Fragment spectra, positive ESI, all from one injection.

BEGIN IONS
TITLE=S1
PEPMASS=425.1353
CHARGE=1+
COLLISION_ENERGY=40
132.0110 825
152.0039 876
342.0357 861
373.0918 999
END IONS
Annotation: Ion formula probably C22H26KO6+. Another ion of the same compound would help confirm this. Some main peaks are unassigned, so the spectrum may be mixed. Elutes at 3.2 min.

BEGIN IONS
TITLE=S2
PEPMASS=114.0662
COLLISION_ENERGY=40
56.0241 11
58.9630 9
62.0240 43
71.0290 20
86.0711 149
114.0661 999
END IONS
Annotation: C4H8N3O+; most likely C4H7N3O as [M+H]+. No structure assigned. (p = 0.77). Elutes at 3.3 min.
Possible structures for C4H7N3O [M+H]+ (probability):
- Creatinine, CN1CC(=O)NC1=N (0.20)
- none of these (0.80)

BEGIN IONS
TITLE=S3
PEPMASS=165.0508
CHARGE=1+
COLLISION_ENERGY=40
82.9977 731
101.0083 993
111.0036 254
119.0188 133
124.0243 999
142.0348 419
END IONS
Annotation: Reads as magnesium adduct ion (MgC6H9N2O2+). (p = 0.87). Elutes at 3.3 min.

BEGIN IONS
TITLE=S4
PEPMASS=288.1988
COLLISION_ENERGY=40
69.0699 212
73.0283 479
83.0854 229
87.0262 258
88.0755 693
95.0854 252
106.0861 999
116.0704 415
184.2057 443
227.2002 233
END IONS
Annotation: Tentatively 2-undecyl-1,3-thiazolidine-4-carboxylic Acid, CCCCCCCCCCCC1NC(C(=O)O)CS1 or a related isomer (C15H29NO2S, [M+H]+). (p = 0.54). Elutes at 3.4 min.
Possible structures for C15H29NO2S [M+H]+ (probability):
- 2-undecyl-1,3-thiazolidine-4-carboxylic Acid, CCCCCCCCCCCC1NC(C(=O)O)CS1 (0.54)
- 2-undecan-2-yl-1,3-thiazolidine-4-carboxylic acid, CCCCCCCCCC(C)C1NC(C(=O)O)CS1 (0.03)
- none of these (0.43)

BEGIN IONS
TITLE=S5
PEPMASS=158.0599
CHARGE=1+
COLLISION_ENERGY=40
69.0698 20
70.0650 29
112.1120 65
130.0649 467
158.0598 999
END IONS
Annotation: Neutral losses: CO to 130.0649. Low-mass fragments fit 130.0649 C9H8N+. Often a marker: 130.0649 (indole methylene); isomers are possible. Elutes at 3.4 min.

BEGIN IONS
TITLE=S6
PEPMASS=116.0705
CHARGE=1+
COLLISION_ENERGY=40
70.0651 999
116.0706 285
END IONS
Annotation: C5H10NO2+; most likely C5H9NO2 as [M+H]+. No structure assigned. Likely class: Carboxylic acids and derivatives. (p = 0.77). Elutes at 3.4 min.
Possible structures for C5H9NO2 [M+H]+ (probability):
- Proline, O=C(O)C1CCCN1 (0.34)
- Allylglycine, C=CCC(N)C(=O)O (0.03)
- none of these (0.63)

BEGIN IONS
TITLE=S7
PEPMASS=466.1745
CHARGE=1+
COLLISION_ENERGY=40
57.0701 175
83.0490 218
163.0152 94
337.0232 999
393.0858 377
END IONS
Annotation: Low-mass fragments fit 83.0490 C5H7O+, 57.0701 C4H9+. Elutes at 3.5 min.

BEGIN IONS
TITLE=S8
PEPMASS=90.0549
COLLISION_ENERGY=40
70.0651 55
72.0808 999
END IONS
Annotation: Ion formula probably C3H8NO2+. Some main peaks are unassigned, so the spectrum may be mixed. Elutes at 3.5 min.

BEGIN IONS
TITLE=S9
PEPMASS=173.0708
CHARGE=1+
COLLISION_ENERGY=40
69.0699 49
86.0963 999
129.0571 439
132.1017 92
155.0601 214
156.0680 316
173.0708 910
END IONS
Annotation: Ion formula probably C10H9N2O+. This spectrum alone may not be enough to confirm it. Elutes at 3.5 min.

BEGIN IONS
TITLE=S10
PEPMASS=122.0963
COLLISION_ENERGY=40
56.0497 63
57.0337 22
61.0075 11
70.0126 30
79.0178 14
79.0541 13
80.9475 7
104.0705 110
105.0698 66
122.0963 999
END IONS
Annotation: Peaks explained: 105.0698 C8H9+, 56.0497 C3H6N+. Composition C8H12N+; not identified further. Elutes at 3.5 min.

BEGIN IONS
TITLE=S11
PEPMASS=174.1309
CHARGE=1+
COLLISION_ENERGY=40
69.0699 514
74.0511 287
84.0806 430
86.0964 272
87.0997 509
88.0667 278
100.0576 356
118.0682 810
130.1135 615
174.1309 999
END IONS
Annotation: Ion formula probably C9H20NS+. This spectrum alone may not be enough to confirm it. Elutes at 3.5 min.

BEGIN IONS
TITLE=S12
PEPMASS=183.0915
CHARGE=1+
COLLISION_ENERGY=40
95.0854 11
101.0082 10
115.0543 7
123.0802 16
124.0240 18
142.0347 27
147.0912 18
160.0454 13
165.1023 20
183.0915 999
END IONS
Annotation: Low-mass fragments fit 115.0543 C9H7+, 95.0854 C7H11+. Elutes at 3.5 min.

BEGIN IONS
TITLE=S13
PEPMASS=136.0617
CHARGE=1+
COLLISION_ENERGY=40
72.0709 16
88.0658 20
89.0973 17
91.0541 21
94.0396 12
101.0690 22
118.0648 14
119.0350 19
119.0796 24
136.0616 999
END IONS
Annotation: Main product ions: 119.0350 C5H3N4+, 94.0396 C4H4N3+. Composition C5H6N5+; not identified further. Elutes at 3.6 min.

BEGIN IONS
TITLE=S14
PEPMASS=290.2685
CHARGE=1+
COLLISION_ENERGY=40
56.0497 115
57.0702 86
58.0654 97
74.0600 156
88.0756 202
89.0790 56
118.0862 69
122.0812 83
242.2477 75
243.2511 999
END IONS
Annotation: Main product ions: 122.0812 C4H12NO3+, 88.0756 C4H10NO+, 74.0600 C3H8NO+, 58.0654 C3H8N+, 57.0702 C4H9+, 56.0497 C3H6N+. Ion formula probably C16H36NO3+. Some main peaks are unassigned, so the spectrum may be mixed. Elutes at 3.7 min.

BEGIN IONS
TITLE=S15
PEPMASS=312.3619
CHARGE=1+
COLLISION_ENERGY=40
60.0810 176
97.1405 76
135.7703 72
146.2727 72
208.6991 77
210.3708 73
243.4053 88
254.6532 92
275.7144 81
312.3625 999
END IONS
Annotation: Composition C21H46N+; not identified further. A better scan would help confirm this. Elutes at 3.7 min.

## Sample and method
Organism or sample type: Mus musculus
Mass spectrometer: Thermo Q Exactive Orbitrap
Material: embryonic stem cell derived eye organoids
Strain: Rx-GFP knock-in EB5 embryonic stem cell line
Genotype: wild type
Treatment: none (no isotopic labeling)
Extract: 80% methanol
Sample metadata: chromatography: HILIC; XBridge BEH Amide (100 x 3.0mm, 3.5um)
Study: Natural abundance of isotopic metabolite detection in mouse eye orgnaoids.
